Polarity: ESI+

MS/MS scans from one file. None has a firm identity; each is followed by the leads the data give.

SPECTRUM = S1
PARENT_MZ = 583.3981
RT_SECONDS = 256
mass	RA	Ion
189.1634	1.000
203.1801	0.913	C15H23+
161.1354	0.812
107.0874	0.682
121.1018	0.526	C9H13+
147.1243	0.523
95.0852	0.521	C7H11+
163.1487	0.479	C12H19+
119.0874	0.469
583.4008	0.417	precursor
187.1488	0.402	C14H19+
149.1330	0.390	C11H17+
201.1618	0.349
109.1020	0.348	C8H13+
//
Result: Best ion formula, uncertain: C36H55O6+.

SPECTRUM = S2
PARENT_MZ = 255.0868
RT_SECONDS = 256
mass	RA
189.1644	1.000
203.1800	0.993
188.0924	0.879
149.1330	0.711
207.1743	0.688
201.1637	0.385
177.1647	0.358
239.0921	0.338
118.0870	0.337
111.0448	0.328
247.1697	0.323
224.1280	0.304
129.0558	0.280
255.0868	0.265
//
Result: The ion is C12H15O6+. A better scan would help confirm this. Much of the strong signal is not assigned to this ion.

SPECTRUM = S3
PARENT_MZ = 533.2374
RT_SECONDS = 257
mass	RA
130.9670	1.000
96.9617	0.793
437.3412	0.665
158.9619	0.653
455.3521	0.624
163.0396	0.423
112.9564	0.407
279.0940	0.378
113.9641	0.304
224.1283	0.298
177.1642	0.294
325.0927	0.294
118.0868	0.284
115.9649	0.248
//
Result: The ion is C28H37O10+. A better scan would help confirm this. Much of the strong signal is not assigned to this ion.

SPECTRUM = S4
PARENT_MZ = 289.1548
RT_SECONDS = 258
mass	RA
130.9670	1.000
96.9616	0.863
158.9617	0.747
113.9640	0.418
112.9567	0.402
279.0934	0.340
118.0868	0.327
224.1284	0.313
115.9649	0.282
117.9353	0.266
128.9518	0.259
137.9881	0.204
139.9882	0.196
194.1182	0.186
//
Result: Best ion formula, uncertain: C16H21N2O3+. A better scan would help confirm this. Much of the strong signal is not assigned to this ion.

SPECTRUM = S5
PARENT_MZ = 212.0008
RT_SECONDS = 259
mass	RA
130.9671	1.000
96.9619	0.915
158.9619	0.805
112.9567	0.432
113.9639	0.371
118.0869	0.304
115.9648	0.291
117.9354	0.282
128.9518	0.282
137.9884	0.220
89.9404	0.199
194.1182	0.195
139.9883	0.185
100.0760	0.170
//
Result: No formula scored well. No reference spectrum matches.

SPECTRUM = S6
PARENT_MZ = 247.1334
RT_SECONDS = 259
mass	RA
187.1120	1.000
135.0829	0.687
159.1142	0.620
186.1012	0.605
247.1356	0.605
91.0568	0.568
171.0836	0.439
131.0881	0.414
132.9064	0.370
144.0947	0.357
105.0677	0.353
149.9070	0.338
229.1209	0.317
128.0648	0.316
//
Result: The ion is C15H19O3+. Much of the strong signal is not assigned to this ion.

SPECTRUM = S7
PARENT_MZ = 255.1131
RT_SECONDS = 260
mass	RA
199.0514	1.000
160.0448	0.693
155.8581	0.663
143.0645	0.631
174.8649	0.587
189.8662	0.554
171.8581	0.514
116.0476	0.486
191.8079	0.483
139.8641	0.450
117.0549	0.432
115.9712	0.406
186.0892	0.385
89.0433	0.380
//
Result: Best ion formula, uncertain: C15H15N2O2+. Much of the strong signal is not assigned to this ion.

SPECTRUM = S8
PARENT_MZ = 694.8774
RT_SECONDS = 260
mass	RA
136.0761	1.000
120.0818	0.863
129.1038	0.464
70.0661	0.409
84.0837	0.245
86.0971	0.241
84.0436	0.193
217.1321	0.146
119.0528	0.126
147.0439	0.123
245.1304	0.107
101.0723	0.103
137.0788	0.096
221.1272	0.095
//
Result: Low-mass fragments fit 129.1038 C6H13N2O+, 120.0818 C8H10N+, 101.0723 C4H9N2O+, 86.0971 C5H12N+, 70.0661 C4H8N+. No formula scored well. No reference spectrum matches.

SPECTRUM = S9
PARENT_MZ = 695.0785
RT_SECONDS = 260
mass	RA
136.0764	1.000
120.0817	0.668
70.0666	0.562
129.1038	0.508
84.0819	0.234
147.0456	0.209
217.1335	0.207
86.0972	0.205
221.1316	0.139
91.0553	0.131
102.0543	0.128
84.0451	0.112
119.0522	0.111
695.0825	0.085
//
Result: Low-mass fragments fit 129.1038 C6H13N2O+, 120.0817 C8H10N+, 91.0553 C7H7+, 86.0972 C5H12N+, 84.0819 C5H10N+, 84.0451 C4H6NO+, 70.0666 C4H8N+. No formula scored well. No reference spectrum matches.

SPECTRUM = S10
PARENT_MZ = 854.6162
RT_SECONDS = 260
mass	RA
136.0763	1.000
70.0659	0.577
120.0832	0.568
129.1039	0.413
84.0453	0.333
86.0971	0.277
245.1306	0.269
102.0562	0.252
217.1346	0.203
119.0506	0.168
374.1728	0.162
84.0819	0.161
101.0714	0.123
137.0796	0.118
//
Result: Low-mass fragments fit 129.1039 C6H13N2O+, 102.0562 C4H8NO2+, 101.0714 C4H9N2O+, 86.0971 C5H12N+, 84.0819 C5H10N+, 84.0453 C4H6NO+, 70.0659 C4H8N+. No formula scored well. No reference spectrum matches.

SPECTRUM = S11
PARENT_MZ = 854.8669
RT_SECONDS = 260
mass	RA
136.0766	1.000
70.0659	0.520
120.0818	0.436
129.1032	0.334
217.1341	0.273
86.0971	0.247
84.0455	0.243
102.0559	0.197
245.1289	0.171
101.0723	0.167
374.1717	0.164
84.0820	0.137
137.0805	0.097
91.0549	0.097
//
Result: Low-mass fragments fit 120.0818 C8H10N+, 102.0559 C4H8NO2+, 101.0723 C4H9N2O+, 91.0549 C7H7+, 86.0971 C5H12N+, 84.0820 C5H10N+, 84.0455 C4H6NO+, 70.0659 C4H8N+. No formula scored well. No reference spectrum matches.

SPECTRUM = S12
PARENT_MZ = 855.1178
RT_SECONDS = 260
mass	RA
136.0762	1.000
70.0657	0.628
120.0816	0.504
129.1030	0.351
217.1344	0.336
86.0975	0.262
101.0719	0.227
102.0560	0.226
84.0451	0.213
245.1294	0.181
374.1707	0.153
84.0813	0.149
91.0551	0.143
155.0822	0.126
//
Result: Low-mass fragments fit 120.0816 C8H10N+, 102.0560 C4H8NO2+, 101.0719 C4H9N2O+, 91.0551 C7H7+, 86.0975 C5H12N+, 84.0813 C5H10N+, 84.0451 C4H6NO+, 70.0657 C4H8N+. No formula scored well. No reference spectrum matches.

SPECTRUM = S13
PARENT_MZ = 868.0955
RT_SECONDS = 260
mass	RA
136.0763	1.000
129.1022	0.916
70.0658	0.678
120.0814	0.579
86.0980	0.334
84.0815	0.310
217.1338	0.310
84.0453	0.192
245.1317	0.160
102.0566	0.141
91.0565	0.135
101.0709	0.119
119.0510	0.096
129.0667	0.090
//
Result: Low-mass fragments fit 120.0814 C8H10N+, 102.0566 C4H8NO2+, 101.0709 C4H9N2O+, 86.0980 C5H12N+, 84.0815 C5H10N+, 84.0453 C4H6NO+, 70.0658 C4H8N+. No formula scored well. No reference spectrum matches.

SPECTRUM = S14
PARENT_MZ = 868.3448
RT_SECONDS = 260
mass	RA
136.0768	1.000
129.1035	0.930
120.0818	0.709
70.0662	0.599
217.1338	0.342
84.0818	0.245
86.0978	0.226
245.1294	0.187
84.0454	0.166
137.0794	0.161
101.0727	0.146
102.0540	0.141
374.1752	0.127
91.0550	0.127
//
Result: Low-mass fragments fit 129.1035 C6H13N2O+, 120.0818 C8H10N+, 101.0727 C4H9N2O+, 91.0550 C7H7+, 86.0978 C5H12N+, 84.0818 C5H10N+, 84.0454 C4H6NO+, 70.0662 C4H8N+. No formula scored well. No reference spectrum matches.

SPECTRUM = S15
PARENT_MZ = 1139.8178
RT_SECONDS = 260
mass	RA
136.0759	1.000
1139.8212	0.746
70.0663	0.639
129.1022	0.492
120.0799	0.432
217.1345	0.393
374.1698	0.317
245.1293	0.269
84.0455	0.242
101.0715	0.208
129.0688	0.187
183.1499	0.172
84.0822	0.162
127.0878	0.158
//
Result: Low-mass fragments fit 101.0715 C4H9N2O+, 84.0822 C5H10N+, 84.0455 C4H6NO+, 70.0663 C4H8N+. No formula scored well. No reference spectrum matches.

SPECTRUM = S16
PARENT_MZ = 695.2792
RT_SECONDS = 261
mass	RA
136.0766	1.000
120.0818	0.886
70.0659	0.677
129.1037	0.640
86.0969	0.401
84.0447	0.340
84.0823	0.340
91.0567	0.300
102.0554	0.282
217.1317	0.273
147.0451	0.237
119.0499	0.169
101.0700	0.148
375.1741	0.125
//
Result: Low-mass fragments fit 129.1037 C6H13N2O+, 120.0818 C8H10N+, 102.0554 C4H8NO2+, 86.0969 C5H12N+, 84.0823 C5H10N+, 84.0447 C4H6NO+, 70.0659 C4H8N+. No formula scored well. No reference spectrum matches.

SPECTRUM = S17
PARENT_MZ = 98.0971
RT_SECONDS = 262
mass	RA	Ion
98.0970	1.000	precursor
81.0706	0.228	C6H9+ (loss of NH3)
95.0863	0.050
82.0745	0.015
89.9413	0.011
70.0655	0.011	C4H8N+ (loss of C2H4)
//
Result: Best ion formula, uncertain: C6H12N+.

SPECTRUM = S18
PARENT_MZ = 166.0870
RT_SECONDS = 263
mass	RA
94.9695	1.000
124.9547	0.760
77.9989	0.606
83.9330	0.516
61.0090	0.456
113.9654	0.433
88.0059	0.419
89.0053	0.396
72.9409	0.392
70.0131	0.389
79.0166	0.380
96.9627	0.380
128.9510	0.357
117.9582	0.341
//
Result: Likely formula C9H11NO2 ([M+H]+, ion C9H12NO2+). Much of the strong signal is not assigned to this ion.

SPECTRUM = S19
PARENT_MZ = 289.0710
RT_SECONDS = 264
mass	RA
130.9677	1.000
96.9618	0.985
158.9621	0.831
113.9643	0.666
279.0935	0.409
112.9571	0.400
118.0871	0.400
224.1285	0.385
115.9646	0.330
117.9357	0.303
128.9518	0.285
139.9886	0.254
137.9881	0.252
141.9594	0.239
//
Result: Likely iron adduct ion: FeC9H19N3O4+.

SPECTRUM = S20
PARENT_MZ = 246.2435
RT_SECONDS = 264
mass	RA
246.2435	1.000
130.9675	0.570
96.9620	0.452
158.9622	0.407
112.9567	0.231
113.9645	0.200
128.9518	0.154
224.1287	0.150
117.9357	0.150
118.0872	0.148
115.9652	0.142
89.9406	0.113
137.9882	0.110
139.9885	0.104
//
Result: The ion is C14H32NO2+. A better scan would help confirm this. Much of the strong signal is not assigned to this ion.

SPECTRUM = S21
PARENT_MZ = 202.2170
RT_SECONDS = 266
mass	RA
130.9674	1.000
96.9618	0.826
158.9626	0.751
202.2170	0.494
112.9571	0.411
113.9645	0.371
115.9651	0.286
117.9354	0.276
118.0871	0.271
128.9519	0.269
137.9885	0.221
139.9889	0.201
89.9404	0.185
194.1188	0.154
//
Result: Best ion formula, uncertain: C12H28NO+. Much of the strong signal is not assigned to this ion.

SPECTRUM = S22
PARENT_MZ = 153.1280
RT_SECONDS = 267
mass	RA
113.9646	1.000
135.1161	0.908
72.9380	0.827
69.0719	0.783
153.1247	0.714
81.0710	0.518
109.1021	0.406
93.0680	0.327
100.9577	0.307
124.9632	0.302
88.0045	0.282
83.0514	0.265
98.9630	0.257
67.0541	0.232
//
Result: Low-mass fragments fit 109.1021 C8H13+, 81.0710 C6H9+, 67.0541 C5H7+. No formula scored well. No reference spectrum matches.

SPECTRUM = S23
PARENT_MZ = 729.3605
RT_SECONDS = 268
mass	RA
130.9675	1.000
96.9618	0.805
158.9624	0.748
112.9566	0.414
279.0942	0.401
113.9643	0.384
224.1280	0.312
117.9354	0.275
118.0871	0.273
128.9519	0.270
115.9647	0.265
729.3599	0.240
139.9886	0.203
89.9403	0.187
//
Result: Low-mass fragments fit 118.0871 C5H12NO2+. No formula scored well. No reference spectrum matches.

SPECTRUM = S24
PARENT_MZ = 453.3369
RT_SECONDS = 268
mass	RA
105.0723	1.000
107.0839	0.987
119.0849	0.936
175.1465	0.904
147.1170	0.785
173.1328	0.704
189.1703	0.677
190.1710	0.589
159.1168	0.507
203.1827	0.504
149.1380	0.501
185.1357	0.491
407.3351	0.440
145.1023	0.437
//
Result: The ion is C30H45O3+. Much of the strong signal is not assigned to this ion.

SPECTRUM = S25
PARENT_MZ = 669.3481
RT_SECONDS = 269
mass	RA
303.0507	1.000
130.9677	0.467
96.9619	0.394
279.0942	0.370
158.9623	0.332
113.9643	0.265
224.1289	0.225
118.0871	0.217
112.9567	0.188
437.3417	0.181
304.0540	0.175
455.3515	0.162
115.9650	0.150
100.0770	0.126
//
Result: Low-mass fragments fit 118.0871 C5H12NO2+, 100.0770 C5H10NO+. No formula scored well. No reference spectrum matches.

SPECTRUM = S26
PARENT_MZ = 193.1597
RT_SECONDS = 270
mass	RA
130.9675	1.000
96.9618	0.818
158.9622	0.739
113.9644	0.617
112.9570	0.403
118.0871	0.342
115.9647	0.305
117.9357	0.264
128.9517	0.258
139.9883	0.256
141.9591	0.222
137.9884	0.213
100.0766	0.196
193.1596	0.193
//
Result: Best ion formula, uncertain: C13H21O+. This spectrum alone may not be enough to confirm it. Much of the strong signal is not assigned to this ion.

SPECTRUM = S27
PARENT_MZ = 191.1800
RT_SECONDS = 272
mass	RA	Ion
135.0454	1.000
121.1008	0.629	C9H13+ (loss of C5H10)
107.0503	0.550
107.0873	0.442	C8H11+ (loss of C6H12)
109.1027	0.355	C8H13+ (loss of C6H10)
105.0704	0.350	C8H9+ (loss of C6H14)
191.1782	0.331
135.1163	0.291
93.0698	0.290	C7H9+ (loss of C7H14)
95.0861	0.282	C7H11+ (loss of C7H12)
91.0539	0.229	C7H7+
149.1353	0.206
79.0532	0.200
131.0856	0.191
//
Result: Best ion formula, uncertain: C14H23+.

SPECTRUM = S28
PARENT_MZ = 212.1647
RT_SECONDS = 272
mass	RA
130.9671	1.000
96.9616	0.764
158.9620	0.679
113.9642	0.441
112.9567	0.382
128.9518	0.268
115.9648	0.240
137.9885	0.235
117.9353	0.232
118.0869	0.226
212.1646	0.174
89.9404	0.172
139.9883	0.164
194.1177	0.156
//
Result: Best ion formula, uncertain: C12H22NO2+. A better scan would help confirm this. Much of the strong signal is not assigned to this ion.

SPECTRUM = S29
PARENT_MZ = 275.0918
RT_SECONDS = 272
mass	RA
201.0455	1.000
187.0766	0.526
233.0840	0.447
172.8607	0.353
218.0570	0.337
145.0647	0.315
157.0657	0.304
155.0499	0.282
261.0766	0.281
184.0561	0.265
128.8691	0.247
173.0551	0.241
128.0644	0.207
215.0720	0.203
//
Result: The ion is C15H15O5+. Much of the strong signal is not assigned to this ion.
